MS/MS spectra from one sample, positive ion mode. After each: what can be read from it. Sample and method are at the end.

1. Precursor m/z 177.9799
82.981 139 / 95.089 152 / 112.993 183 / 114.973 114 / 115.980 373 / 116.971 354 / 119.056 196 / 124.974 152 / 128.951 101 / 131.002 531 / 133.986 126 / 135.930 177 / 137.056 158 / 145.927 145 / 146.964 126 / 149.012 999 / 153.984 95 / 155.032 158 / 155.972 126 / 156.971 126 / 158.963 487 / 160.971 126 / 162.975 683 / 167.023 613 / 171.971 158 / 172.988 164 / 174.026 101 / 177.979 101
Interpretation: Reads as inorganic or metal-containing ion. Confidence 0.65. Elutes at 815 s.

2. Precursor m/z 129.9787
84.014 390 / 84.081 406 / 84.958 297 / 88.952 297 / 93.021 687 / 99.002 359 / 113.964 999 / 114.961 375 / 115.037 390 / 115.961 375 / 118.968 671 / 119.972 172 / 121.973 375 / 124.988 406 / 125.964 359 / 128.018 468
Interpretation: Reads as inorganic or metal-containing ion. Confidence 0.65. Elutes at 819 s.

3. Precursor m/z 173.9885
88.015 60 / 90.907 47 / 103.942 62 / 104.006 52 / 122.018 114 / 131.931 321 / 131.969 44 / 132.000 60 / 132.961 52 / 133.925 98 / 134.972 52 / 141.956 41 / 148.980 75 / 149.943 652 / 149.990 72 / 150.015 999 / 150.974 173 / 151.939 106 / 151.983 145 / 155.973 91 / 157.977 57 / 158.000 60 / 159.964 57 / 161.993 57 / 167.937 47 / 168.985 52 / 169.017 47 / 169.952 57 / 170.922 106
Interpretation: Reads as inorganic or metal-containing ion. Confidence 0.65. Elutes at 836 s.

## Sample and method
Species: Mus musculus
Mass spectrometer: maXis
Material: fetal liver
Treatment: saline, Streptococcus
Study: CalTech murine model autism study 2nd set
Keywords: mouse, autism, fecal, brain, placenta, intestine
